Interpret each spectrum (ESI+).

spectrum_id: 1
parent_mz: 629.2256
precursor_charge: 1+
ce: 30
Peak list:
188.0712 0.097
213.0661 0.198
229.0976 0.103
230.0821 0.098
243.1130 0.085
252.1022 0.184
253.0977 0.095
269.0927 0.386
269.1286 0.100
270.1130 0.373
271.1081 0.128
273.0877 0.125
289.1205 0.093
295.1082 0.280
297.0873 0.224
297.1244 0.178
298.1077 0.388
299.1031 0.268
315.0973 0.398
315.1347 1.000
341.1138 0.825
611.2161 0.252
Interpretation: Neutral losses: H2O to 611.2161. Ranked ion formulas (unconfirmed): C30H37ClF3N2O7+, score 0.59. Top candidate: [M+H]+ of C30H36ClF3N2O7. Under C30H37ClF3N2O7+: fragments: 611.2161 C30H35ClF3N2O6+, 298.1077 C17H16NO4+, 270.1130 C16H16NO3+, 252.1022 C16H14NO2+, 188.0712 C11H10NO2+. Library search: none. It comes off at 1.1 min.

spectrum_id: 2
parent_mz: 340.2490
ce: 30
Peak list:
57.0702 0.463 C4H9+
69.0701 0.343 C5H9+
70.0734 0.153
71.0858 0.204 C5H11+
81.0700 0.220 C6H9+
83.0858 0.310 C6H11+
84.0889 0.214
85.0650 0.152 C5H9O+
88.0759 0.201
95.0857 0.740 C7H11+
96.0891 0.121
97.1015 0.283 C7H13+
98.1047 0.186
109.1015 0.126 C8H13+
111.1170 0.128 C8H15+
121.1014 0.203 C9H13+
135.1171 0.146 C10H15+
277.2161 0.147 C18H29O2+ loss of CH5NO2
287.2007 0.388 C19H27O2+ loss of 2 H2O + NH3
305.2118 1.000 C19H29O3+ loss of H2O + NH3
305.3125 0.200
323.3222 0.413
Interpretation: Ion formula probably C19H34NO4+. Estimated probability 0.86. It comes off at 1.0 min.

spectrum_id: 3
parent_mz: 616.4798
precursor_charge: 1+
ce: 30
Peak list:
57.0703 0.234 C4H9+
71.0494 0.071 C4H7O+
71.0858 0.327 C5H11+
81.0704 0.124 C6H9+
83.0859 0.080 C6H11+
85.1015 0.048 C6H13+
95.0859 0.085 C7H11+
97.1014 0.292 C7H13+
99.0807 0.165 C6H11O+
125.0964 0.352 C8H13O+
189.1125 0.351 C9H17O4+
198.1219 0.169
217.1442 0.047 C11H21O4+
227.1283 1.000 C12H19O4+
255.1591 0.140 C14H23O4+
315.1816 0.223 C16H27O6+
343.2126 0.322 C18H31O6+
383.3157 0.151 C23H43O4+
411.3485 0.706 C25H47O4+
483.3689 0.445 C28H51O6+
511.4008 0.260 C30H55O6+
581.4416 0.497 C34H61O7+ loss of H2O + NH3
Interpretation: Ion formula probably C34H66NO8+. Class: Glycerolipids. Estimated probability 0.83. It comes off at 1.0 min.

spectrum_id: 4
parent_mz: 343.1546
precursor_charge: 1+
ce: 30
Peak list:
60.0274 0.039
104.1257 0.042
105.0337 0.702 C7H5O+
114.0125 0.052
142.0929 0.041
161.8366 0.047
163.0757 1.000 C10H11O2+
198.9075 0.098
210.1213 0.044
Interpretation: [M+H]+ of C20H22O5; a weak lead is Di(propylene glycol) dibenzoate, CC(COCC(C)OC(=O)c1ccccc1)OC(=O)c1ccccc1 or something close to it. Estimated probability 0.53. It comes off at 1.0 min.
Possible structures for C20H22O5 [M+H]+ (probability): 2-(2-benzoyloxypropoxy)propyl benzoate, CC(COC(=O)c1ccccc1)OCC(C)OC(=O)c1ccccc1, p=0.13 | Di(propylene glycol) dibenzoate, CC(COCC(C)OC(=O)c1ccccc1)OC(=O)c1ccccc1, p=0.12 | 3-(3-benzoyloxypropoxy)propyl benzoate, O=C(OCCCOCCCOC(=O)c1ccccc1)c1ccccc1, p=0.12 | not listed, p=0.63

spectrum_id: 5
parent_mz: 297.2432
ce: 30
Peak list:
57.0703 0.159 C4H9+
67.0544 0.222 C5H7+
69.0702 0.300 C5H9+
81.0700 0.309 C6H9+
83.0855 0.197 C6H11+
93.0701 0.167 C7H9+
95.0857 0.335 C7H11+
107.0859 0.216 C8H11+
109.1013 0.271 C8H13+
121.1016 0.201 C9H13+
123.1174 0.104 C9H15+
135.1172 0.508 C10H15+
153.1279 0.349 C10H17O+
169.1590 0.154 C11H21O+
183.1384 1.000 C11H19O2+
191.1794 0.166 C14H23+
209.1904 0.131 C14H25O+ loss of C4H8O2
251.2374 0.360 C17H31O+ loss of CH2O2
261.2207 0.125
269.1290 0.914
279.2317 0.530 C18H31O2+ loss of H2O
282.1007 0.171
Interpretation: Ion formula C18H33O3+; adduct and structure open. Estimated probability 0.99. It comes off at 1.1 min.

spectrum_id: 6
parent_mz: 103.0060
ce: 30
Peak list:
61.0845 0.006
75.9951 0.085 C2H3ClN+ loss of HCN
103.0060 1.000 C3H4ClN2+ precursor
Interpretation: Likely formula C3H3ClN2 ([M+H]+, ion C3H4ClN2+). This scan alone may not settle the call. Estimated probability 0.72. It comes off at 1.3 min.
Possible structures for C3H3ClN2 [M+H]+ (probability): 4-chloro-1H-pyrazole, Clc1cn[nH]c1, p=0.19 | 5-chloro-1H-imidazole, Clc1cnc[nH]1, p=0.03 | 2-chloro-1H-imidazole, Clc1ncc[nH]1, p=0.03 | not listed, p=0.75

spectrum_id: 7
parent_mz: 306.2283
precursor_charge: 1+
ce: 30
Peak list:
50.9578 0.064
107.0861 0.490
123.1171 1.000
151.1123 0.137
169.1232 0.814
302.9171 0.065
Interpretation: Ranked ion formulas (unconfirmed): C15H32NO5+, score 0.56. Under C15H32NO5+: main product ions: 151.1123 C10H15O+, 123.1171 C9H15+, 107.0861 C8H11+. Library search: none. It comes off at 1.3 min.

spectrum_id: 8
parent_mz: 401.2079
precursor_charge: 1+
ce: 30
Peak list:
56.0499 0.038
68.0498 0.016
84.0448 0.035
107.0495 0.069 C7H7O+
119.0493 0.017
121.0653 0.019
130.0501 0.034
131.0498 0.041 C9H7O+
133.0651 0.125 C9H9O+
145.0654 0.054 C10H9O+
147.0807 0.089 C10H11O+
149.0607 0.036
156.0660 0.037
206.0819 0.077 C11H12NO3+
220.0979 0.045 C12H14NO3+
232.0975 0.012
239.1069 0.020
248.0908 0.013
250.1082 0.203 C13H16NO4+
262.1080 0.056 C14H16NO4+
338.1378 0.058
356.1502 1.000 C20H22NO5+ loss of C2H7N
Interpretation: Ion formula probably C22H29N2O5+. Estimated probability 0.74. It comes off at 1.2 min.

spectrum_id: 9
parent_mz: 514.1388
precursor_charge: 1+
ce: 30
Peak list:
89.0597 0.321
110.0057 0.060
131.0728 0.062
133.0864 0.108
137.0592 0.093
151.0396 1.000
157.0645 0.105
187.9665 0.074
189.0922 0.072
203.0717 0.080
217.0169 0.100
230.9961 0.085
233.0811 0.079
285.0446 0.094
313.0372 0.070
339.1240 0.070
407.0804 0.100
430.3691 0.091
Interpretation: Low-mass fragments fit 133.0864 C6H13O3+, 89.0597 C4H9O2+. Commonly read as 89.0597 (polyethylene glycol unit), though other structures fit. No formula scored well. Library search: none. It comes off at 1.3 min.

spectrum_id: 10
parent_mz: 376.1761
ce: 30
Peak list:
57.0702 0.021
59.0333 0.016
89.0598 0.029
105.0334 0.104 C7H5O+ benzoyl
107.0704 0.020
120.0541 0.016
149.0601 1.000 C9H9O2+ (*CCOC(=O)c1ccccc1)
197.1697 0.087
231.1833 0.018
265.8934 0.016
270.0720 0.021
292.3554 0.016
Interpretation: [M+NH4]+ of C20H22O6, probably Triethylene glycol dibenzoate, O=C(OCCOCCOCCOC(=O)c1ccccc1)c1ccccc1. Estimated probability 0.79. It comes off at 1.0 min.
Possible structures for C20H22O6 [M+NH4]+ (probability): Triethylene glycol dibenzoate, O=C(OCCOCCOCCOC(=O)c1ccccc1)c1ccccc1, p=0.79 | not listed, p=0.21

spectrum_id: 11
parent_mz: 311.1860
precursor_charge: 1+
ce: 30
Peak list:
57.0703 0.111 C4H9+
137.0988 0.019
153.0550 0.032
181.0496 0.026
191.1070 0.026
209.1178 0.935 C12H17O3+
237.1127 1.000 C13H17O4+ loss of C4H10O
255.1225 0.209 C13H19O5+ loss of C4H8
293.1749 0.112 C17H25O4+ loss of H2O
293.2102 0.025
311.1839 0.137 C17H27O5+ precursor
Interpretation: Likely formula C17H26O5 ([M+H]+, ion C17H27O5+). Estimated probability 0.83. It comes off at 1.2 min.

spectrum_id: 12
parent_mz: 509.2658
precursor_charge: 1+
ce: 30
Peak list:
66.0728 0.011
107.0490 0.012
120.0811 0.140 C8H10N+
133.0651 0.035
135.0808 0.260 C9H11O+
146.0967 0.068 C10H12N+
147.0807 0.014
161.0963 0.036
164.0702 0.036
173.0966 0.137 C12H13O+
190.0865 0.036
191.1069 0.014
209.1178 0.468 C12H17O3+
296.1292 0.073 C18H18NO3+
324.1601 1.000 C20H22NO3+
324.1957 0.018
464.2076 0.018
492.2378 0.049 C29H34NO6+ loss of NH3
Interpretation: Ion formula probably C29H37N2O6+. Estimated probability 0.75. It comes off at 1.2 min.

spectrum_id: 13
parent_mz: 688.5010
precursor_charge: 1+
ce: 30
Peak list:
55.0547 0.044 C4H7+
57.0702 0.062 C4H9+
67.0546 0.061 C5H7+
69.0702 0.047 C5H9+
71.0858 0.068 C5H11+
83.0856 0.107 C6H11+
85.1017 0.039
95.0857 0.051 C7H11+
97.1014 0.309 C7H13+
107.0859 0.061 C8H11+
109.1011 0.058 C8H13+
125.0964 0.447 C8H13O+
135.0811 0.039
153.0915 0.055 C9H13O2+
171.1018 0.082 C9H15O3+
189.1126 0.595 C9H17O4+
227.1283 1.000 C12H19O4+
245.1386 0.085 C12H21O5+
397.2225 0.601
415.2334 0.361 C21H35O8+
483.3686 0.553 C28H51O6+
653.4639 0.409 C37H65O9+ loss of H2O + NH3
Interpretation: Ion formula probably C37H70NO10+. It comes off at 1.1 min.

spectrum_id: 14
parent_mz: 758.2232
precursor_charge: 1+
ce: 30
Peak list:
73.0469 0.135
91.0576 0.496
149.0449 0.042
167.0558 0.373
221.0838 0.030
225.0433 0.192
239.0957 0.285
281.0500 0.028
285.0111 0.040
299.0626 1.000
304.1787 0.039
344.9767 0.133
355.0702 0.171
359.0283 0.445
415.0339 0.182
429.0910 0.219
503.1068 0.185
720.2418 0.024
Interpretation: Likely siloxane background ion. Estimated probability 0.95. It comes off at 1.0 min.

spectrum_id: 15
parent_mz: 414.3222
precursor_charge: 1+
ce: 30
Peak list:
57.0702 0.199 C4H9+
69.0701 0.010
71.0857 0.388 C5H11+
71.9437 0.011
85.1012 0.214 C6H13+
89.0598 0.443
93.0700 0.022
101.0233 0.018
121.0650 0.427 C8H9O+
127.1491 0.016
133.0861 0.209
147.0808 0.058 C10H11O+
165.0912 0.303 C10H13O2+
177.1132 0.047
183.1020 0.024
209.1178 0.086 C12H17O3+
227.1280 0.019
247.2059 0.039
271.1546 1.000 C14H23O5+
291.2314 0.038
304.1844 0.020
397.2961 0.113 C23H41O5+ loss of NH3
Interpretation: Likely formula C23H40O5 ([M+NH4]+, ion C23H44NO5+). Estimated probability 0.98. It comes off at 1.1 min.
Possible structures for C23H40O5 [M+NH4]+ (probability): CCCCCCC(C)(C)c1ccc(OCCOCCOCCOCCO)cc1, p=0.30 | not listed, p=0.70

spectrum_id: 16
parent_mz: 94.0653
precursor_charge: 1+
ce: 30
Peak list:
53.0390 0.005 C4H5+ loss of C2H3N
67.0546 0.008 C5H7+ loss of HCN
94.0654 1.000 C6H8N+ precursor
Interpretation: Ion formula C6H8N+; adduct and structure open. Estimated probability 1.00. It comes off at 1.3 min.

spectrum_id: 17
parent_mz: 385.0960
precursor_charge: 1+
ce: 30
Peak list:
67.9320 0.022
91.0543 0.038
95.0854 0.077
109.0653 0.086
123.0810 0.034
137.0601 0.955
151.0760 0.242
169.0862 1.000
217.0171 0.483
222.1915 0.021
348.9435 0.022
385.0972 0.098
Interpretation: Ranked ion formulas (unconfirmed): C17H21O8S+, score 0.87. Top candidate: [M+H]+ of C17H20O8S. Under C17H21O8S+: fragment formulas: 217.0171 C8H9O5S+, 169.0862 C9H13O3+, 151.0760 C9H11O2+, 137.0601 C8H9O2+, 109.0653 C7H9O+, 95.0854 C7H11+. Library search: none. It comes off at 1.1 min.

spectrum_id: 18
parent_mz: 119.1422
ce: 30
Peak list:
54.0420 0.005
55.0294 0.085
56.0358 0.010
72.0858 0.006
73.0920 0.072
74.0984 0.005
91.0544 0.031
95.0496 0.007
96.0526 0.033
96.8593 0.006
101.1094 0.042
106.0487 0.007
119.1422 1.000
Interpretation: No formula scored well. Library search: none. It comes off at 1.2 min.

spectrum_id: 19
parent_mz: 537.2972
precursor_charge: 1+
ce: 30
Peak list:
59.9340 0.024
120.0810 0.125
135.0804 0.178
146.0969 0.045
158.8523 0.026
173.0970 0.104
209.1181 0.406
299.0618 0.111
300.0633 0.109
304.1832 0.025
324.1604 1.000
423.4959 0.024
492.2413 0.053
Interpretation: Ranked ion formulas (unconfirmed): C31H41N2O6+, score 0.80. Under C31H41N2O6+: assigned ions: 324.1604 C20H22NO3+, 209.1181 C12H17O3+, 173.0970 C12H13O+, 146.0969 C10H12N+, 135.0804 C9H11O+, 120.0810 C8H10N+. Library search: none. It comes off at 1.2 min.

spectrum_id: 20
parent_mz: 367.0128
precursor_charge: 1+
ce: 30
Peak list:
286.0481 0.060
287.0558 1.000 C15H11O6+ loss of SO3
367.0125 0.231 C15H11O9S+ precursor
Interpretation: Ion formula probably C15H11O9S+. Estimated probability 0.51. It comes off at 1.2 min.

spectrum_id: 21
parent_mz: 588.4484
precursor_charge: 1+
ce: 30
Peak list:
55.0550 0.076 C4H7+
57.0701 0.185 C4H9+
67.0549 0.079 C5H7+
71.0493 0.284 C4H7O+
71.0856 0.295 C5H11+
81.0706 0.129 C6H9+
83.0857 0.139 C6H11+
85.1020 0.122 C6H13+
95.0858 0.169 C7H11+
97.1014 0.334 C7H13+
107.0857 0.054 C8H11+
109.1012 0.130 C8H13+
125.0963 0.442 C8H13O+
171.1027 0.038
189.1125 0.406 C9H17O4+
227.1282 1.000 C12H19O4+
239.2391 0.091
315.1805 0.487 C16H27O6+
383.3164 0.720 C23H43O4+
455.3386 0.121 C26H47O6+
483.3687 0.546 C28H51O6+
553.4096 0.437 C32H57O7+ loss of H2O + NH3
Interpretation: Ion formula probably C32H62NO8+. It comes off at 1.0 min.

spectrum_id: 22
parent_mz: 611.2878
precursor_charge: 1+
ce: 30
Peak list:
67.9175 0.027
67.9223 0.017
225.1032 0.018
227.1181 0.019
237.1029 0.031
238.1120 0.013
251.1188 0.021
279.1136 0.033 C17H15N2O2+
283.1445 0.026
285.1236 0.032
297.1238 0.014
299.1037 0.014
299.1403 0.023
311.1397 0.829 C18H19N2O3+
313.1556 0.064 C18H21N2O3+
451.2137 0.017
465.2294 0.029
505.2264 0.016
509.2197 0.012
537.2526 0.030
593.2812 0.017
611.2881 1.000 C35H39N4O6+ precursor
Interpretation: Likely formula C35H38N4O6 ([M+H]+, ion C35H39N4O6+). Estimated probability 0.92. It comes off at 1.1 min.
Possible structures for C35H38N4O6 [M+H]+ (probability): C=CC1=C(C)C(C=c2[nH]c(=Cc3[nH]c(C=C4NC(=O)C(C)=C4C=C)c(C)c3CCC(=O)OC)c(CCC(=O)OC)c2C)=NC1=O, p=0.30 | C=CC1=C(C)C(=O)NC1=Cc1[nH]c(C=c2[nH]c(=CC3=NC(=O)C(C)=C3C=C)c(C)c2CCC(=O)OC)c(CCC(=O)OC)c1C, p=0.05 | C=CC1=C(C)C(C=C2NC(=O)C(CCC(=O)OC)=C2C)=NC1=Cc1[nH]c(C=C2NC(=O)C(CCC(=O)OC)=C2C)c(C=C)c1C, p=0.05 | not listed, p=0.60

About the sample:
Organism: Homo sapiens
Mass spectrometer: Thermo Q Exactive Plus Orbitrap
Study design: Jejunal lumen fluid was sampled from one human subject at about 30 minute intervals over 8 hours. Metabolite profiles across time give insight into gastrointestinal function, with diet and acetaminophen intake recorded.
Sample: material: jejunum lumen supernatant; method: HILIC, positive mode; time: time point 9; factor: Time point 9
Title: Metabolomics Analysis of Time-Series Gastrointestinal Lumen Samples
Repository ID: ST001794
